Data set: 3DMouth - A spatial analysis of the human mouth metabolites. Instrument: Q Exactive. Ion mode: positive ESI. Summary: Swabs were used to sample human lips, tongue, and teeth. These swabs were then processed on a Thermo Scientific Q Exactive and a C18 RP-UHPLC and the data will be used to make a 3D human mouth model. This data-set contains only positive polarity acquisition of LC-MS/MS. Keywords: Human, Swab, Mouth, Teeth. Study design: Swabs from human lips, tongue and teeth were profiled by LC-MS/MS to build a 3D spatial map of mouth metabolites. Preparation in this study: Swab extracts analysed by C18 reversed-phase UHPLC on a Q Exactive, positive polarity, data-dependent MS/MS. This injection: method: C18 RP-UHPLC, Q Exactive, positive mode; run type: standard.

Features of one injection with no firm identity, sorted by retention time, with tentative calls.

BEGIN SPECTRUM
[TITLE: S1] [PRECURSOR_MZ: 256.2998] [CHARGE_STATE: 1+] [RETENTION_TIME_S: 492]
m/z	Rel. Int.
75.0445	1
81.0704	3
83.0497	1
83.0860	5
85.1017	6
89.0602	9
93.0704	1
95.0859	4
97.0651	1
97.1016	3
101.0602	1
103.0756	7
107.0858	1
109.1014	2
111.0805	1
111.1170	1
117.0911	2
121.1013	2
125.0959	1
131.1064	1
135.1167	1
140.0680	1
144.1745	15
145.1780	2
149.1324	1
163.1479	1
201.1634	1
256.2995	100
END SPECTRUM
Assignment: Ion formula C17H38N+; adduct and structure open.

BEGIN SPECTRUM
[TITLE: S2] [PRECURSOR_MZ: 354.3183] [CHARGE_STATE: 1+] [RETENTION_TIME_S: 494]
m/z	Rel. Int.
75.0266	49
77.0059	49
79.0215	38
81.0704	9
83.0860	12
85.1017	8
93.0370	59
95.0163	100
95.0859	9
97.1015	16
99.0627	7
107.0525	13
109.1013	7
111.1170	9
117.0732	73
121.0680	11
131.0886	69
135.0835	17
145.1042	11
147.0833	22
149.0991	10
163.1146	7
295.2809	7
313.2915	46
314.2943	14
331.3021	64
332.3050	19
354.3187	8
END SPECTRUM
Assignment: Fragments with one fitting formula: 111.1170 C8H15+, 109.1013 C8H13+, 97.1015 C7H13+, 95.0859 C7H11+, 85.1017 C6H13+, 83.0860 C6H11+, 81.0704 C6H9+. No confident formula. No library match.

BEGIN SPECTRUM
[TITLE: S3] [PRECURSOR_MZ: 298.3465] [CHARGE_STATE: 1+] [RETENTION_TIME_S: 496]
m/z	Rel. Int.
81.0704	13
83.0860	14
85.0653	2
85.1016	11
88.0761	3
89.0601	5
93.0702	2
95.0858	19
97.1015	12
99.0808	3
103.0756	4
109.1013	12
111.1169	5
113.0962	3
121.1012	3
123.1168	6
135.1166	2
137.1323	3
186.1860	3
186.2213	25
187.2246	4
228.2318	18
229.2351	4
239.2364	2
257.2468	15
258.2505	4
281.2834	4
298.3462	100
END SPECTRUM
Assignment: Ion formula probably C20H44N+.

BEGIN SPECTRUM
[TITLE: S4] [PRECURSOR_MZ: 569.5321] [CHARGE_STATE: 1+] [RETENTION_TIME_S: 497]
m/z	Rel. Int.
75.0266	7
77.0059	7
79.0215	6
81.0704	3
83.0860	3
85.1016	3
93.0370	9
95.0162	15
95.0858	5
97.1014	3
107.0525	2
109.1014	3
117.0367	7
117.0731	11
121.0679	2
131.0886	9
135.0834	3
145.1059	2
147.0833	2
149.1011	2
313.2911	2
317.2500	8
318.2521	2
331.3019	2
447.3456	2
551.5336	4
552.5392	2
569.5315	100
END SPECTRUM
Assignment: Fragments with one fitting formula: 109.1014 C8H13+, 97.1014 C7H13+, 95.0858 C7H11+, 85.1016 C6H13+, 83.0860 C6H11+, 81.0704 C6H9+. No confident formula. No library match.

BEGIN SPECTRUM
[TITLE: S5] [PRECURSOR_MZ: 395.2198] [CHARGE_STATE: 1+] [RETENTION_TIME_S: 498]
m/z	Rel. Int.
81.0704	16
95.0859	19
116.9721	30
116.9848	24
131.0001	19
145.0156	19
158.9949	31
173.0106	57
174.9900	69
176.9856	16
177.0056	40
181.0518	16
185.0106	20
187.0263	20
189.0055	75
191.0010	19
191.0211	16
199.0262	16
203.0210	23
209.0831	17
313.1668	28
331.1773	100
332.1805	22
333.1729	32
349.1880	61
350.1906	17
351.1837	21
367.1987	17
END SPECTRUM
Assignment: Fragments with one fitting formula: 95.0859 C7H11+, 81.0704 C6H9+. No confident formula. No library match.

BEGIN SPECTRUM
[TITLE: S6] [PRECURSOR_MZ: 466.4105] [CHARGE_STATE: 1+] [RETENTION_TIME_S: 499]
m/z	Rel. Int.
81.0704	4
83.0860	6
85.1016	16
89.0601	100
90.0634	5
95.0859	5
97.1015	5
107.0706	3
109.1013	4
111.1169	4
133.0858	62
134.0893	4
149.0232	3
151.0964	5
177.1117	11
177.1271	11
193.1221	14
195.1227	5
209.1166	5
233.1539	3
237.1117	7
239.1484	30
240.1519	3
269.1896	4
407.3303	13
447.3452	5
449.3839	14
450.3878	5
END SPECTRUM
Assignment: Tentatively CCCCCCCCCCCCCCCOCCOCCOCCOCCOCCO or a related isomer (C25H52O6, [M+NH4]+). Likely class: Organooxygen compounds. (p = 0.51).
Candidates for C25H52O6 [M+NH4]+, with the chance of each: CCCCCCCCCCCCCCCOCCOCCOCCOCCOCCO: 51%; not listed: 49%
Peak assignments: 449.3839 = C25H53O6+ (loss of NH3); 239.1484 = C10H23O6+; 195.1227 = C8H19O5+; 193.1221 = C12H17O2+; 177.1271 = C12H17O+; 151.0964 = C6H15O4+; 111.1169 = C8H15+; 109.1013 = C8H13+; 97.1015 = C7H13+; 95.0859 = C7H11+; 85.1016 = C6H13+; 83.0860 = C6H11+; 81.0704 = C6H9+

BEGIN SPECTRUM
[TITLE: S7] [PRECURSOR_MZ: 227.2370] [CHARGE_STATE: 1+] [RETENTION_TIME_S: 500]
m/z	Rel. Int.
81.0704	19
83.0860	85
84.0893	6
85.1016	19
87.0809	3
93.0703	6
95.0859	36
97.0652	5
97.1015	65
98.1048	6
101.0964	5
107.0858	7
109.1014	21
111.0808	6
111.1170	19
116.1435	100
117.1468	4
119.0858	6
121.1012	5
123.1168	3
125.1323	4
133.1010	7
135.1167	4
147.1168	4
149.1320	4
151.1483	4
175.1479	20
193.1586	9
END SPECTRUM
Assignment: Ion formula C15H31O+; adduct and structure open. (p = 1.00).
Peak assignments: 111.1170 = C8H15+ (loss of C7H16O); 109.1014 = C8H13+ (loss of C7H18O); 101.0964 = C6H13O+ (loss of C9H18); 97.1015 = C7H13+ (loss of C8H18O); 95.0859 = C7H11+ (loss of C8H20O); 85.1016 = C6H13+ (loss of C9H18O); 83.0860 = C6H11+ (loss of C9H20O); 81.0704 = C6H9+ (loss of C9H22O)

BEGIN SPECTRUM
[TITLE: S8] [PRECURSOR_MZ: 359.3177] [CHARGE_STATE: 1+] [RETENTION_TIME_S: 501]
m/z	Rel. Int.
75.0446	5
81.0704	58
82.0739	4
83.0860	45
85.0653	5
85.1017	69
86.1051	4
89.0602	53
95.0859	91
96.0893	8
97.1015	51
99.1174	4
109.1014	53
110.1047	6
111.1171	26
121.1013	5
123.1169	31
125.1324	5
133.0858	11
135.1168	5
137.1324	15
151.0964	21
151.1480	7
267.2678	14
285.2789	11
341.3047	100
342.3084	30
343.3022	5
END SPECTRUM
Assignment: Fragments with one fitting formula: 151.1480 C11H19+, 137.1324 C10H17+, 133.0858 C6H13O3+, 125.1324 C9H17+, 121.1013 C9H13+, 111.1171 C8H15+, 109.1014 C8H13+, 97.1015 C7H13+, 95.0859 C7H11+, 89.0602 C4H9O2+, 85.1017 C6H13+, 83.0860 C6H11+, 81.0704 C6H9+. Often a marker: 89.0602 (polyethylene glycol unit); isomers are possible. No confident formula. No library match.

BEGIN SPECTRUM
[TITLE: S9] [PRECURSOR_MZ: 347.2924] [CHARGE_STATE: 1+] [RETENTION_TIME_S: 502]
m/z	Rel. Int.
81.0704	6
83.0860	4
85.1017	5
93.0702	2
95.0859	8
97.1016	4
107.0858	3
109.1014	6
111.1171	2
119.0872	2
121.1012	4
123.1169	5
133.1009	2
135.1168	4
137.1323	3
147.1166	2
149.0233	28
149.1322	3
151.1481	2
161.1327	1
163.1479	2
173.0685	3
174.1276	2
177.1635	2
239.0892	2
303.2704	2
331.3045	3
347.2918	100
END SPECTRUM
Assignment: C21H40NaO2+; most likely C21H40O2 as [M+Na]+. No structure assigned. This ion alone may not settle the call. (p = 0.70).
Peak assignments: 347.2918 = C21H40NaO2+ (precursor); 177.1635 = C13H21+ (loss of C8H19NaO2); 163.1479 = C12H19+ (loss of C9H21NaO2); 161.1327 = C12H17+ (loss of C9H23NaO2); 151.1481 = C11H19+ (loss of C10H21NaO2); 149.1322 = C11H17+ (loss of C10H23NaO2); 147.1166 = C11H15+; 137.1323 = C10H17+; 135.1168 = C10H15+; 133.1009 = C10H13+; 121.1012 = C9H13+; 111.1171 = C8H15+; 109.1014 = C8H13+; 107.0858 = C8H11+; 97.1016 = C7H13+; 95.0859 = C7H11+; 93.0702 = C7H9+; 85.1017 = C6H13+; 83.0860 = C6H11+; 81.0704 = C6H9+

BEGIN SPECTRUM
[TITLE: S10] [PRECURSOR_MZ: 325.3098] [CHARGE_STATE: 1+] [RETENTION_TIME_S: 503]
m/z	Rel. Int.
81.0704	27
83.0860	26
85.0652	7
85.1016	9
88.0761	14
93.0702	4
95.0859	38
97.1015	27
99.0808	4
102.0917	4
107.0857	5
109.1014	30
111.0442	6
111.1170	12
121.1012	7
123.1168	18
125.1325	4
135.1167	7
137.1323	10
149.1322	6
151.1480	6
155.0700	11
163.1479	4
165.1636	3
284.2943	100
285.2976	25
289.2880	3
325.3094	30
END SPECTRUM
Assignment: C21H41O2+; most likely C21H40O2 as [M+H]+. No structure assigned. (p = 0.73).
Peak assignments: 325.3094 = C21H41O2+ (precursor); 163.1479 = C12H19+ (loss of C9H22O2); 151.1480 = C11H19+ (loss of C10H22O2); 149.1322 = C11H17+ (loss of C10H24O2); 137.1323 = C10H17+ (loss of C11H24O2); 135.1167 = C10H15+ (loss of C11H26O2); 121.1012 = C9H13+; 111.1170 = C8H15+; 109.1014 = C8H13+; 107.0857 = C8H11+; 97.1015 = C7H13+; 95.0859 = C7H11+; 93.0702 = C7H9+; 85.1016 = C6H13+; 85.0652 = C5H9O+; 83.0860 = C6H11+; 81.0704 = C6H9+

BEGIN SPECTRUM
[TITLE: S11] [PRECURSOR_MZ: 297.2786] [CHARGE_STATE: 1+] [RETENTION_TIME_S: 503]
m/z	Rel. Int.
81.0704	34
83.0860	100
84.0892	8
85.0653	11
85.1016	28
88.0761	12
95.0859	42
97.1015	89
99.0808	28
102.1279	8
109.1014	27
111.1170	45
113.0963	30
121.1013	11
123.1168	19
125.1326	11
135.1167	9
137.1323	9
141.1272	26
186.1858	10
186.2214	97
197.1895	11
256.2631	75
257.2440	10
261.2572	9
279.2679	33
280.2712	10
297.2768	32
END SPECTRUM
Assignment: C19H37O2+; most likely C19H36O2 as [M+H]+. No structure assigned. (p = 0.79).
Peak assignments: 297.2768 = C19H37O2+ (precursor); 279.2679 = C19H35O+ (loss of H2O); 261.2572 = C19H33+ (loss of 2 H2O); 197.1895 = C13H25O+ (loss of C6H12O); 141.1272 = C9H17O+ (loss of C10H20O); 137.1323 = C10H17+ (loss of C9H20O2); 135.1167 = C10H15+ (loss of C9H22O2); 125.1326 = C9H17+ (loss of C10H20O2); 121.1013 = C9H13+ (loss of C10H24O2); 113.0963 = C7H13O+ (loss of C12H24O); 111.1170 = C8H15+ (loss of C11H22O2); 109.1014 = C8H13+ (loss of C11H24O2); 99.0808 = C6H11O+ (loss of C13H26O); 97.1015 = C7H13+; 95.0859 = C7H11+; 85.1016 = C6H13+; 85.0653 = C5H9O+; 83.0860 = C6H11+; 81.0704 = C6H9+

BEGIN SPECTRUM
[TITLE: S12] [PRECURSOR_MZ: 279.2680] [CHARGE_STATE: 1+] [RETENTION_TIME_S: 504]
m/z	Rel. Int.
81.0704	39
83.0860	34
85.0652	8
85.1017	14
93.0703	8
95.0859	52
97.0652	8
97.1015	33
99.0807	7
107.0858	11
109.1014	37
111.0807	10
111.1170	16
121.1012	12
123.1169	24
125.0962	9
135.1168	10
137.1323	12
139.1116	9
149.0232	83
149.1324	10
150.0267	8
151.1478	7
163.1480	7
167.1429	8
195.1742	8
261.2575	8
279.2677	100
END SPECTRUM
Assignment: Ion formula C19H35O+; adduct and structure open. (p = 1.00).
Peak assignments: 279.2677 = C19H35O+ (precursor); 261.2575 = C19H33+ (loss of H2O); 195.1742 = C13H23O+ (loss of C6H12); 167.1429 = C11H19O+ (loss of C8H16); 163.1480 = C12H19+ (loss of C7H16O); 151.1478 = C11H19+ (loss of C8H16O); 149.1324 = C11H17+ (loss of C8H18O); 139.1116 = C9H15O+ (loss of C10H20); 137.1323 = C10H17+ (loss of C9H18O); 135.1168 = C10H15+ (loss of C9H20O); 125.0962 = C8H13O+ (loss of C11H22); 121.1012 = C9H13+ (loss of C10H22O); 111.1170 = C8H15+ (loss of C11H20O); 111.0807 = C7H11O+ (loss of C12H24); 109.1014 = C8H13+ (loss of C11H22O); 107.0858 = C8H11+ (loss of C11H24O); 99.0807 = C6H11O+ (loss of C13H24); 97.1015 = C7H13+ (loss of C12H22O); 97.0652 = C6H9O+ (loss of C13H26); 95.0859 = C7H11+ (loss of C12H24O); 93.0703 = C7H9+ (loss of C12H26O); 85.1017 = C6H13+ (loss of C13H22O); 85.0652 = C5H9O+ (loss of C14H26); 83.0860 = C6H11+ (loss of C13H24O); 81.0704 = C6H9+ (loss of C13H26O)

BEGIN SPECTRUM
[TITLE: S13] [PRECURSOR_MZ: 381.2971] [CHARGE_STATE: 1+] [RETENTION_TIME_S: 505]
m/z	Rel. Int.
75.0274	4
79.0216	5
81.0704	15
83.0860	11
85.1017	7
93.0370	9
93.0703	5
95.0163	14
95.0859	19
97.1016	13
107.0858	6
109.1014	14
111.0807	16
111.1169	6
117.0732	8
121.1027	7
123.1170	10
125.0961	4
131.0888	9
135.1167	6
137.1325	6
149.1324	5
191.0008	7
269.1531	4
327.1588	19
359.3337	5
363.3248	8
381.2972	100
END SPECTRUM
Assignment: Likely the lipid MG 18:0 (C21H42O4, [M+Na]+). This ion alone may not settle the call. (p = 0.72).
Peak assignments: 381.2972 = C21H42NaO4+ (precursor); 149.1324 = C11H17+; 137.1325 = C10H17+; 135.1167 = C10H15+; 125.0961 = C8H13O+; 111.1169 = C8H15+; 111.0807 = C7H11O+; 109.1014 = C8H13+; 107.0858 = C8H11+; 97.1016 = C7H13+; 95.0859 = C7H11+; 93.0703 = C7H9+; 85.1017 = C6H13+; 83.0860 = C6H11+; 81.0704 = C6H9+

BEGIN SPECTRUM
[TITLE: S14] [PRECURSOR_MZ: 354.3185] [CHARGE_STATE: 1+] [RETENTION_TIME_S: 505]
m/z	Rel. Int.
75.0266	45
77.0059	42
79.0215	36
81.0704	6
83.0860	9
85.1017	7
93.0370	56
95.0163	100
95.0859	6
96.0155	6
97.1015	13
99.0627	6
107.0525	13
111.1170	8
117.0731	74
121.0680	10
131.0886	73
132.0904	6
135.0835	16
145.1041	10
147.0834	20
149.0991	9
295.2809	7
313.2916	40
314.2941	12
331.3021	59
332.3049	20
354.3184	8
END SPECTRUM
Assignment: Fragments with one fitting formula: 111.1170 C8H15+, 97.1015 C7H13+, 95.0859 C7H11+, 85.1017 C6H13+, 83.0860 C6H11+, 81.0704 C6H9+. No confident formula. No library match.

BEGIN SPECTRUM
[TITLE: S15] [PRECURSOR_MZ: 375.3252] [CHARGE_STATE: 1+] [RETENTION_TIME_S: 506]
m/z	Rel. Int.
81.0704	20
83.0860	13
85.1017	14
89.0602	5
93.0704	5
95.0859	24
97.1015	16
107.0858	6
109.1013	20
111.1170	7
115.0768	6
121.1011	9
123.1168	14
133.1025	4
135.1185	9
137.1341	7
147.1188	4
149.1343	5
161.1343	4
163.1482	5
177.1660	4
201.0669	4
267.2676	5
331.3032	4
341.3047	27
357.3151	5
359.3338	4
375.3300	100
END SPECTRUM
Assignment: Losses from the precursor: H2O to 357.3151. Fragments with one fitting formula: 163.1482 C12H19+, 121.1011 C9H13+, 111.1170 C8H15+, 109.1013 C8H13+, 107.0858 C8H11+, 97.1015 C7H13+, 95.0859 C7H11+, 93.0704 C7H9+, 89.0602 C4H9O2+, 85.1017 C6H13+, 83.0860 C6H11+, 81.0704 C6H9+. Often a marker: 89.0602 (polyethylene glycol unit); isomers are possible. No confident formula. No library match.

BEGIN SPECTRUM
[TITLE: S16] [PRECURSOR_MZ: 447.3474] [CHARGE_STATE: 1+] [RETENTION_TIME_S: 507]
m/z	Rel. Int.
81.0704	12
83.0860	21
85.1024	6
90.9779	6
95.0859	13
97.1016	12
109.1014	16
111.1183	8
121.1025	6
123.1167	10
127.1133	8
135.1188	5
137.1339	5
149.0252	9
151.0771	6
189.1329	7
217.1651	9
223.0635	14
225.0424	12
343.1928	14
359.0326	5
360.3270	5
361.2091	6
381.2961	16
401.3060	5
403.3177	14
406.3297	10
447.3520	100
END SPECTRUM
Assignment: Losses from the precursor: C2H6O to 401.3060. Fragments with one fitting formula: 109.1014 C8H13+, 97.1016 C7H13+, 95.0859 C7H11+, 83.0860 C6H11+, 81.0704 C6H9+. No confident formula. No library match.

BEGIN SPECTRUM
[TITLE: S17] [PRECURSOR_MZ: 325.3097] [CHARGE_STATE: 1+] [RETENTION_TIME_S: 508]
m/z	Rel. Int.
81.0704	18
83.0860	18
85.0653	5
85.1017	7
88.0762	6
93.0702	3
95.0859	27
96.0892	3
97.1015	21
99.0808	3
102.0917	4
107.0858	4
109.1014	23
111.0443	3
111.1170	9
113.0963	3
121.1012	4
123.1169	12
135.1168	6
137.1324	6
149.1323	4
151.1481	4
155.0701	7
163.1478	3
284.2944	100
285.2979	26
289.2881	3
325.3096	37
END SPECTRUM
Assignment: C21H41O2+; most likely C21H40O2 as [M+H]+. No structure assigned.

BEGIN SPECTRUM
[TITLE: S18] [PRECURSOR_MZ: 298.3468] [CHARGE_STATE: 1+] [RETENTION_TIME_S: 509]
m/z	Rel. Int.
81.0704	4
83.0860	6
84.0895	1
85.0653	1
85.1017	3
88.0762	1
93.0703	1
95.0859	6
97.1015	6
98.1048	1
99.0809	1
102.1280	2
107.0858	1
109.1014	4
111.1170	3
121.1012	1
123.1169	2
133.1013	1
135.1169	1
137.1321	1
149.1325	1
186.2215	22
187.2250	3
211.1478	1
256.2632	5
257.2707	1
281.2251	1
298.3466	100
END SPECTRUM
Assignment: Ion formula C20H44N+; adduct and structure open. Likely class: Organonitrogen compounds. A better scan would help confirm this. (p = 0.95).
Peak assignments: 298.3466 = C20H44N+ (precursor); 186.2215 = C12H28N+ (loss of C8H16); 111.1170 = C8H15+ (loss of C12H29N); 102.1280 = C6H16N+ (loss of C14H28); 97.1015 = C7H13+; 85.1017 = C6H13+; 83.0860 = C6H11+

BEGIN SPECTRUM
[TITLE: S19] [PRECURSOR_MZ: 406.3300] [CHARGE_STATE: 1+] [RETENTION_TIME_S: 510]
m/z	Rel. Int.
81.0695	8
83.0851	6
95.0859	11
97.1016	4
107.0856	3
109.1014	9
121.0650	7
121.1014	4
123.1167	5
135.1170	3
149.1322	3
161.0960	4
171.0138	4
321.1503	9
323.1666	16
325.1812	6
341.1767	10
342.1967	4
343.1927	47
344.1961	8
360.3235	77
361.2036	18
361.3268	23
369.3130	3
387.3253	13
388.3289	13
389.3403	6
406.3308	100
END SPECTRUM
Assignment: Ion formula probably C23H45NNaO3+. This ion alone may not settle the call.
